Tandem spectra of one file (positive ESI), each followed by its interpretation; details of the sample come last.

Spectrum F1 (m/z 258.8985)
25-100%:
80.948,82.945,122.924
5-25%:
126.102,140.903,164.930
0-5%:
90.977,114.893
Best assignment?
Reads as inorganic or metal-containing ion. It comes off at 0.6 min.

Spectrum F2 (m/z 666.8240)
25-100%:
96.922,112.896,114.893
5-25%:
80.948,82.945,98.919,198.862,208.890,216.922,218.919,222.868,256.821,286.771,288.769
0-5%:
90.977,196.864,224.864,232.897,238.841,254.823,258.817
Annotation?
Reads as inorganic or metal-containing ion. It comes off at 0.6 min.

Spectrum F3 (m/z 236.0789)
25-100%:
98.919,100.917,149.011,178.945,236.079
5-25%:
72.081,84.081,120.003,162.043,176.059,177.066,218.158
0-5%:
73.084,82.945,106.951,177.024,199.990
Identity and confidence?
Mass differences fit C2H4O2 to 176.059. By mass alone: 84.081 C5H10N+, 72.081 C4H10N+. It comes off at 0.6 min.

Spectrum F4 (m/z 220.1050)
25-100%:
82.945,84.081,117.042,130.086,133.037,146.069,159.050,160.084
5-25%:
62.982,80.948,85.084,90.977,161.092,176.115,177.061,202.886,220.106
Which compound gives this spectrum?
Tentative composition C9H15N3NaO2+. This spectrum alone may not be enough to confirm it. It comes off at 0.6 min.
Annotated peaks: 84.081 = C5H10N+ (C4H5N2NaO2 lost); 117.042 = C5H6N2Na+ (C4H9NO2 lost); 130.086 = C6H12NO2+ (C3H3N2Na lost); 133.037 = C5H6N2NaO+ (C4H9NO lost); 146.069 = C6H9N3Na+ (C3H6O2 lost); 160.084 = C7H11N3Na+ (C2H4O2 lost); 176.115 = C8H15N3Na+ (CO2 lost); 220.106 = C9H15N3NaO2+ (precursor)
Ranked candidates for C9H15N3O2 [M+Na]+: Hercynine, C[N+](C)(C)C(Cc1cnc[nH]1)C(=O)[O-] 0.25; 2-[ethyl(methyl)amino]-3-(1H-imidazol-5-yl)propanoic acid, CCN(C)C(Cc1cnc[nH]1)C(=O)O 0.08; other 0.67

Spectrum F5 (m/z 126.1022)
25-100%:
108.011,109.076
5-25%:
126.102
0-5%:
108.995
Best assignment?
The ion is C6H12N3+. A better scan would help confirm this. It comes off at 0.6 min.

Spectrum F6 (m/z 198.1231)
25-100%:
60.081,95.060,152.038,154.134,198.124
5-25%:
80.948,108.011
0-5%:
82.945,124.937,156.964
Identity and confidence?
Mass differences fit CO2 to 154.134. By mass alone: 154.134 C8H16N3+, 95.060 C5H7N2+, 60.081 C3H10N+. It comes off at 0.6 min.

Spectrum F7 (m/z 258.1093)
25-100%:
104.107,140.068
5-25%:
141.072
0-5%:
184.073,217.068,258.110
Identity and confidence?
The ion is C8H21NO6P+. Much of the strong signal is not assigned to this ion. It comes off at 0.6 min.

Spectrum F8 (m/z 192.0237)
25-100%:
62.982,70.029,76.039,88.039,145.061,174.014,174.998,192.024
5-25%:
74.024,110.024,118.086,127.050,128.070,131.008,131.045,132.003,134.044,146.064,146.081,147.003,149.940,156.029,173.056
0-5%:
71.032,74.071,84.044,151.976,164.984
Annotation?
Mass differences fit NH3 to 174.998, H2O to 174.014, CH3NO to 147.003, C5H7NO3 to 62.982. It comes off at 0.6 min.

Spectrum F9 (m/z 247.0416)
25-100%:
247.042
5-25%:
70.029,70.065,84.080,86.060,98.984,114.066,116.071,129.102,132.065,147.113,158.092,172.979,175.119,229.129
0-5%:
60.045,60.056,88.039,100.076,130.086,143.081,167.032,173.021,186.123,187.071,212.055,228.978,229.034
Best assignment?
Unassigned. It comes off at 0.7 min.

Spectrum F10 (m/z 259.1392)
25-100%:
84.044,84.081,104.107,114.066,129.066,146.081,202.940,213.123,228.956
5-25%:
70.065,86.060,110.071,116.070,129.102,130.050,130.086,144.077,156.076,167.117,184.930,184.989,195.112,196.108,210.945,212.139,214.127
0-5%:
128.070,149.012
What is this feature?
Likely formula C10H18N4O4 ([M+H]+, ion C10H19N4O4+). Class: Carboxylic acids and derivatives. It comes off at 0.7 min.
Annotated peaks: 70.065 = C4H8N+ (C6H11N3O4 lost); 84.044 = C4H6NO+ (C6H13N3O3 lost); 84.081 = C5H10N+ (C5H9N3O4 lost); 86.060 = C4H8NO+ (C6H11N3O3 lost); 104.107 = C5H14NO+ (C5H5N3O3 lost); 110.071 = C5H8N3+ (C5H11NO4 lost); 114.066 = C4H8N3O+ (C6H11NO3 lost); 128.070 = C6H10NO2+ (C4H9N3O2 lost); 129.066 = C5H9N2O2+ (C5H10N2O2 lost); 129.102 = C6H13N2O+ (C4H6N2O3 lost); 130.050 = C5H8NO3+ (C5H11N3O lost); 130.086 = C6H12NO2+ (C4H7N3O2 lost); 144.077 = C5H10N3O2+ (C5H9NO2 lost); 146.081 = C6H12NO3+ (C4H7N3O lost); 156.076 = C6H10N3O2+ (C4H9NO2 lost); 167.117 = C9H15N2O+ (CH4N2O3 lost); 196.108 = C9H14N3O2+ (CH5NO2 lost)

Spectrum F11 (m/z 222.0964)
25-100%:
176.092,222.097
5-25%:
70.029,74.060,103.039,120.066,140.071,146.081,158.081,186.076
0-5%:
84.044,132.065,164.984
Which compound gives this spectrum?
Tentatively avenic acid B, O=C(O)C(O)CCNC(CCO)C(=O)O (C8H15NO6, [M+H]+). It comes off at 0.7 min.
Annotated peaks: 70.029 = C3H4NO+ (C5H12O5 lost); 74.060 = C3H8NO+ (C5H8O5 lost); 84.044 = C4H6NO+ (C4H10O5 lost); 103.039 = C4H7O3+ (C4H9NO3 lost); 120.066 = C4H10NO3+ (C4H6O3 lost); 132.065 = C5H10NO3+ (C3H6O3 lost); 140.071 = C7H10NO2+ (CH6O4 lost); 146.081 = C6H12NO3+ (C2H4O3 lost); 158.081 = C7H12NO3+ (CH2O2 + H2O lost); 176.092 = C7H14NO4+ (CH2O2 lost); 186.076 = C8H12NO4+ (2 H2O lost); 222.097 = C8H16NO6+ (precursor)
Ranked candidates for C8H15NO6 [M+H]+: avenic acid B, O=C(O)C(O)CCNC(CCO)C(=O)O 0.52; other 0.48

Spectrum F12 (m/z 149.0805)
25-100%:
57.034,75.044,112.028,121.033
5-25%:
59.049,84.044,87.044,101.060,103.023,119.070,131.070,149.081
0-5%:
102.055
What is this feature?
The ion is C6H13O4+. It comes off at 0.7 min.
Annotated peaks: 57.034 = C3H5O+ (C3H8O3 lost); 59.049 = C3H7O+ (C3H6O3 lost); 75.044 = C3H7O2+ (C3H6O2 lost); 87.044 = C4H7O2+ (C2H6O2 lost); 101.060 = C5H9O2+ (CH4O2 lost); 119.070 = C5H11O3+ (CH2O lost); 131.070 = C6H11O3+ (H2O lost); 149.081 = C6H13O4+ (precursor)

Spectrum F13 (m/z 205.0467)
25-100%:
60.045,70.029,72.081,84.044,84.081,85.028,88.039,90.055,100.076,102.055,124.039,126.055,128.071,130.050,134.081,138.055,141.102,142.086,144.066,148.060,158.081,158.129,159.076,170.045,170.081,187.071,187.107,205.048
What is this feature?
By mass alone: 138.055 C7H8NO2+, 130.050 C5H8NO3+, 128.071 C6H10NO2+, 126.055 C6H8NO2+, 124.039 C6H6NO2+, 102.055 C4H8NO2+, 90.055 C3H8NO2+, 88.039 C3H6NO2+, 85.028 C4H5O2+, 84.044 C4H6NO+, 72.081 C4H10N+, 70.029 C3H4NO+, 60.045 C2H6NO+. Often a marker: 84.044 (glutamate or glutamine fragment); isomers are possible. It comes off at 0.7 min.

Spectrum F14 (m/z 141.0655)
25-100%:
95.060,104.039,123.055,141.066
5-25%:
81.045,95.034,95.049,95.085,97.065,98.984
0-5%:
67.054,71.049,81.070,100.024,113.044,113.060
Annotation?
Tentatively imidazole propionate, O=C(O)CCc1c[nH]cn1 (C6H8N2O2, [M+H]+). It comes off at 0.7 min.
Annotated peaks: 67.054 = C5H7+ (CH2N2O2 lost); 81.045 = C4H5N2+ (C2H4O2 lost); 95.060 = C5H7N2+ (CH2O2 lost); 123.055 = C6H7N2O+ (H2O lost); 141.066 = C6H9N2O2+ (precursor)
Ranked candidates for C6H8N2O2 [M+H]+: imidazole propionate, O=C(O)CCc1c[nH]cn1 0.60; 2-(1,2-dihydropyrazin-2-yl)acetic acid, O=C(O)CC1C=NC=CN1 0.10; 2-(1,2-dihydropyrimidin-2-yl)acetic acid, O=C(O)CC1N=CC=CN1 0.05; other 0.25

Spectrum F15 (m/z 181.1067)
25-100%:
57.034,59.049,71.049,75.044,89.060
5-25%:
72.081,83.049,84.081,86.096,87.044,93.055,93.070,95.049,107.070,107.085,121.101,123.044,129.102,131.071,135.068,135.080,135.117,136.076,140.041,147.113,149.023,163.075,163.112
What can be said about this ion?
By mass alone: 136.076 C8H10NO+, 129.102 C6H13N2O+, 107.070 C4H11O3+, 93.055 C3H9O3+, 89.060 C4H9O2+, 86.096 C5H12N+, 84.081 C5H10N+, 75.044 C3H7O2+, 72.081 C4H10N+, 59.049 C3H7O+. Often a marker: 89.060 (polyethylene glycol unit); isomers are possible. It comes off at 0.7 min.

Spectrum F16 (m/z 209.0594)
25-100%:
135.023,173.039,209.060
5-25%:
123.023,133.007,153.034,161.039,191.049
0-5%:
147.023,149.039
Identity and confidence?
Likely calcium adduct ion: CaC8H13N2O2+. A better scan would help confirm this. It comes off at 0.7 min.

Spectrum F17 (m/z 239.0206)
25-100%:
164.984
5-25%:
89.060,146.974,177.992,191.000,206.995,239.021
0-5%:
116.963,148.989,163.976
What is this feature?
Likely iron adduct ion: FeC6H15O6+. It comes off at 0.7 min.

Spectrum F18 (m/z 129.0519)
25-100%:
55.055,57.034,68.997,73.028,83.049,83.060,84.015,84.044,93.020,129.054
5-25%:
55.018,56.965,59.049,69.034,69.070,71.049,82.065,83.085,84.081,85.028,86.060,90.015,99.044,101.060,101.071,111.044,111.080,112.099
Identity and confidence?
By mass alone: 85.028 C4H5O2+, 84.044 C4H6NO+, 83.060 C4H7N2+, 73.028 C3H5O2+, 59.049 C3H7O+, 57.034 C3H5O+, 55.018 C3H3O+. Often a marker: 84.044 (glutamate or glutamine fragment); isomers are possible. It comes off at 0.8 min.

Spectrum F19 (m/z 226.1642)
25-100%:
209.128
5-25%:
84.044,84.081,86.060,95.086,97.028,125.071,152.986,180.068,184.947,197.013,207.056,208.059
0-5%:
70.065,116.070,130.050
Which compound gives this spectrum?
By mass alone: 95.086 C7H11+, 84.081 C5H10N+. It comes off at 0.8 min.

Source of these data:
Source: Ursus thibetanus
Mass spectrometer: Q Exactive
Extract: 50% methanol
Material: feces
Method: LC-MS/MS, Q Exactive, DDA
Study: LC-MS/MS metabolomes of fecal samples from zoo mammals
Keywords: Feces
